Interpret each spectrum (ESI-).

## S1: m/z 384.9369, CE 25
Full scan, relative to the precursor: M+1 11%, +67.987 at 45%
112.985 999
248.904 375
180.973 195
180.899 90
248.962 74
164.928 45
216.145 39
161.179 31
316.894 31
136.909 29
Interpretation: Reads as inorganic or metal-containing ion. Observed at 2.3 min.

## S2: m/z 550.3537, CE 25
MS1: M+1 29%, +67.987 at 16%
490.332 999 C25H49NO6P- (C2H4O2 lost)
278.916 193
224.070 90 C7H15NO5P-
346.904 49
504.259 37
459.493 31
384.121 27
265.256 24
91.919 24
115.956 23
Interpretation: A weak lead: LPC O-18:2, C26H52NO6P, [M+HCOO]-. Observed at 2.3 min.

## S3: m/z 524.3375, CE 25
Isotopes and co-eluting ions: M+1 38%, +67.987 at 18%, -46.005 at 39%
464.316 999 C23H47NO6P- (C2H4O2 lost)
174.956 507
152.995 218
437.269 188 C21H42O7P- (C4H9NO lost)
304.916 165
320.888 79
224.070 79 C7H15NO5P-
276.898 77
478.257 74
252.908 72
256.745 59
Interpretation: Composition C25H51NO8P-; not identified further. Class: Glycerophospholipids. This scan alone may not settle the call. Observed at 2.3 min.

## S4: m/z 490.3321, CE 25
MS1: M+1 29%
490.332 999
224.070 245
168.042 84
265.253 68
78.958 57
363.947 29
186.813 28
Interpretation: Ion formula probably C25H49NO6P-. This ion alone may not settle the call. Observed at 2.3 min.

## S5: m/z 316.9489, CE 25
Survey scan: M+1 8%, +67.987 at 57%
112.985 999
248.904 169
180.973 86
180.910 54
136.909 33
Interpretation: Reads as inorganic or metal-containing ion. Observed at 2.3 min.

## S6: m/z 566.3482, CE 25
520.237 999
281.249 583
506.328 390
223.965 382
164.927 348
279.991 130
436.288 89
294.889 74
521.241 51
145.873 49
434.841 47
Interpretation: Composition C27H53NO9P-; not identified further. This scan alone may not settle the call. Some main peaks are unassigned, so the spectrum may be mixed. The spectrum may be mixed. Observed at 2.3 min.

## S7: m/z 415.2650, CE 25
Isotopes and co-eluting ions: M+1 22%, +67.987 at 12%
278.916 999
337.287 736 C20H37N2O2- (CH2O2S lost)
381.278 405 C21H37N2O4- (H2S lost)
250.921 104
148.958 80
415.268 70 precursor
253.882 60
174.958 57
216.941 54
212.170 49
Interpretation: C21H39N2O4S-; most likely C21H40N2O4S as [M-H]-. No structure assigned. Class: Carboxylic acids and derivatives. Observed at 2.3 min.

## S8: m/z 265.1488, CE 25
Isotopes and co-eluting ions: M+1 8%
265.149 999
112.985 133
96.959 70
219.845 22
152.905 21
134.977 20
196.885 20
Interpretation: Ion formula probably C12H25O4S-. Observed at 2.3 min.

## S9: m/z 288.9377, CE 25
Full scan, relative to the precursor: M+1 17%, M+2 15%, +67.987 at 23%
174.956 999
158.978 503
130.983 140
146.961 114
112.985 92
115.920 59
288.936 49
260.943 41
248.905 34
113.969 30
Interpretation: Reads as inorganic or metal-containing ion. Observed at 2.3 min.

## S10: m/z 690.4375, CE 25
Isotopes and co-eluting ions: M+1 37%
201.113 999 C10H17O4-
281.249 616 C18H33O2-
125.096 610
690.440 234 precursor
112.985 105
170.099 80 C12H12N-
174.954 74
255.233 73 C16H31O2-
96.069 65
159.052 55
Interpretation: C35H65NO10P-; most likely C35H66NO10P as [M-H]-. No structure assigned. Class: Glycerophospholipids. Observed at 2.3 min.

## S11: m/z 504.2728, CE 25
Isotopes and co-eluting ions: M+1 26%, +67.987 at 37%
436.285 999 C21H43NO6P- (CHNaO2 lost)
307.265 213 C20H35O2-
196.038 137
140.011 33
239.239 27
214.987 25
Interpretation: Probably LPE O-16:1, C21H44NO6P, as [M-H+HCOONa]-. This ion alone may not settle the call. Observed at 2.3 min.

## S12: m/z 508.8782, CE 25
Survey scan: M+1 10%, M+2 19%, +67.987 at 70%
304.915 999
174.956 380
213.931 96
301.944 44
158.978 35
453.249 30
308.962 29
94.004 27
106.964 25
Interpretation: Reads as inorganic or metal-containing ion. This scan alone may not settle the call. Observed at 2.3 min.

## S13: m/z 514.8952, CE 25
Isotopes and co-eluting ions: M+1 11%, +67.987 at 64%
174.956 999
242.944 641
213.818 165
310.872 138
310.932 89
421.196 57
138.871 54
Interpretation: Reads as inorganic or metal-containing ion. Observed at 2.3 min.

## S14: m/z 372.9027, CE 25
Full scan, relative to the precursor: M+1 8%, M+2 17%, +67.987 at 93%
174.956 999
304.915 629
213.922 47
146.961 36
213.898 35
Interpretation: Reads as inorganic or metal-containing ion. Observed at 2.4 min.

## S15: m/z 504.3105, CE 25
436.285 999 C21H43NO6P- (C4H4O lost)
307.265 452 C20H35O2-
196.038 140 C5H11NO5P-
504.310 84 precursor
213.887 60
140.011 50 C2H7NO4P-
164.927 39
301.945 37
174.955 37
239.238 28
78.958 26
344.827 22
Interpretation: C25H47NO7P-; most likely C25H48NO7P as [M-H]-. No structure assigned. Class: Glycerophospholipids. The spectrum may be mixed. Observed at 2.4 min.

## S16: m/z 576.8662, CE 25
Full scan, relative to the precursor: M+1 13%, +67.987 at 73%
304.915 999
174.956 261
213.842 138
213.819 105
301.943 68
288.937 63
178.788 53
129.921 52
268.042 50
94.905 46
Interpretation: Reads as inorganic or metal-containing ion. Observed at 2.4 min.

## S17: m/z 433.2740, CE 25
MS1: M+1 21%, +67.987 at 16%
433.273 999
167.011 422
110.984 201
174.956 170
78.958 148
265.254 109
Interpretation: Ion formula probably C22H42O6P-. This ion alone may not settle the call. Observed at 2.4 min.

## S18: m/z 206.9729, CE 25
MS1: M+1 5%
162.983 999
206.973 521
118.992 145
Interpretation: Reads as inorganic or metal-containing ion. This scan alone may not settle the call. Observed at 2.4 min.

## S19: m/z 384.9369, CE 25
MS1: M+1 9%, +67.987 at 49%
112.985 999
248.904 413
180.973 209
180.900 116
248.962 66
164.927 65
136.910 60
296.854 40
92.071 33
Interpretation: Reads as inorganic or metal-containing ion. Observed at 2.4 min.

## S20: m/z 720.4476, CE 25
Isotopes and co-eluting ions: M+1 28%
281.249 999 C18H33O2-
171.102 616 C9H15O3-
660.431 408
112.986 179
120.912 105
303.338 104
Interpretation: Ion formula probably C36H67NO11P-. Observed at 2.4 min.

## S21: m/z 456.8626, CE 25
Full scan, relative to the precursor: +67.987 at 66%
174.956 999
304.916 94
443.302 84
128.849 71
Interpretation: Reads as inorganic or metal-containing ion. This scan alone may not settle the call. Observed at 2.4 min.

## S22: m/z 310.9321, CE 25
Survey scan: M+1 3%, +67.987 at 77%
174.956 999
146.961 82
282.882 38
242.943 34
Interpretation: Reads as inorganic or metal-containing ion. Observed at 2.4 min.

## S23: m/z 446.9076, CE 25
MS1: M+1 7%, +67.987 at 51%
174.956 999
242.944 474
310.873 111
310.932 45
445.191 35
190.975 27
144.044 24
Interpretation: Reads as inorganic or metal-containing ion. Observed at 2.4 min.

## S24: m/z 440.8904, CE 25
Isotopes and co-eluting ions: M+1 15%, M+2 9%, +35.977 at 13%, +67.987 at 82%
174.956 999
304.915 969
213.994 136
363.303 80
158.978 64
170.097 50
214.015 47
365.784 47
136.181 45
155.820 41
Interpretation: Reads as inorganic or metal-containing ion. This scan alone may not settle the call. Observed at 2.4 min.

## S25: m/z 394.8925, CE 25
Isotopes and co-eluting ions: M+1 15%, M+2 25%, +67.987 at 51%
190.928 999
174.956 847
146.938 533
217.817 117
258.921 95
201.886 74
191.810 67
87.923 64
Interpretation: Reads as inorganic or metal-containing ion. Observed at 2.4 min.

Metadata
Organism: Homo sapiens
Mass spectrometer: ABI Sciex 6600 TripleTOF
Strain: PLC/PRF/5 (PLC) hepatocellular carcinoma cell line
Material: Cultured cells
Genotype: circLARP2 knockout
This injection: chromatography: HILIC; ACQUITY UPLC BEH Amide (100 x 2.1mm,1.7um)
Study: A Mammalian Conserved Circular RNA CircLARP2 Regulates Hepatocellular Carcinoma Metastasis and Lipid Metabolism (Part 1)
